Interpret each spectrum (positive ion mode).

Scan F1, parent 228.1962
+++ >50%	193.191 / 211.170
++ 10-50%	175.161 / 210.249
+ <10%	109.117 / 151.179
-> Best ion formula, uncertain: C13H26NO2+. Much of the strong signal is not assigned to this ion. RT = 613 s

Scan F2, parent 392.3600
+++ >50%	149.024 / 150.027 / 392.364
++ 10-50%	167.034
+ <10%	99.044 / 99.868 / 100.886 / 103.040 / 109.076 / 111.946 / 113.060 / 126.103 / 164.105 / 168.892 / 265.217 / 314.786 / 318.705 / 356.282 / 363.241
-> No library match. Formula: undetermined. By mass alone: 113.060 C6H9O2+, 109.076 C6H9N2+. RT = 632 s

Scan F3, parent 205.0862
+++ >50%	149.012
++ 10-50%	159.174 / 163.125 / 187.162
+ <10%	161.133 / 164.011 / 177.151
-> Best ion formula, uncertain: C12H13O3+. A better scan would help confirm this. Much of the strong signal is not assigned to this ion. RT = 636 s

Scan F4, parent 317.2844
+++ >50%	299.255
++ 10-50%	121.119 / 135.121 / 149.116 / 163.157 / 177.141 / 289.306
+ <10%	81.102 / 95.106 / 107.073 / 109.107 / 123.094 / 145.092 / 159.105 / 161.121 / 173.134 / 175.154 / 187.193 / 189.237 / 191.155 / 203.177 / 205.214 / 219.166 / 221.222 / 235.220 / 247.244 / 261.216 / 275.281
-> Best ion formula, uncertain: C22H37O+. A better scan would help confirm this. Much of the strong signal is not assigned to this ion. RT = 627 s

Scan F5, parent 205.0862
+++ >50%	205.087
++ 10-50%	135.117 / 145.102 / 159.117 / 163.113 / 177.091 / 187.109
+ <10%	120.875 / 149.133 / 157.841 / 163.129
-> Best ion formula, uncertain: C12H13O3+. A better scan would help confirm this. RT = 624 s

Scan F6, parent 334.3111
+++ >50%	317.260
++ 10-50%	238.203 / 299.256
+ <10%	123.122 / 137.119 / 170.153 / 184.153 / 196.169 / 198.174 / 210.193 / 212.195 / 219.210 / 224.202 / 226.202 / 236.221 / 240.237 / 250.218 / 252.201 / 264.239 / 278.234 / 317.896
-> Best ion formula, uncertain: C22H40NO+. A better scan would help confirm this. Much of the strong signal is not assigned to this ion. RT = 627 s

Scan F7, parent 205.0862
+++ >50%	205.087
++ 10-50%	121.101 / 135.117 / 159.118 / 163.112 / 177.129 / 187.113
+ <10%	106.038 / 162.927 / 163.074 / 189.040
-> Best ion formula, uncertain: C12H13O3+. A better scan would help confirm this. RT = 636 s

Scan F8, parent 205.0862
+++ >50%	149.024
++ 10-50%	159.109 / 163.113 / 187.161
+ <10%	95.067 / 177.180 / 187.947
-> The ion is C12H13O3+. A better scan would help confirm this. (p = 0.91). RT = 624 s.
Fragment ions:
149.024 = C8H5O3+ (C4H8 lost)

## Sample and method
Acquired on: LTQ Velos ETD
Run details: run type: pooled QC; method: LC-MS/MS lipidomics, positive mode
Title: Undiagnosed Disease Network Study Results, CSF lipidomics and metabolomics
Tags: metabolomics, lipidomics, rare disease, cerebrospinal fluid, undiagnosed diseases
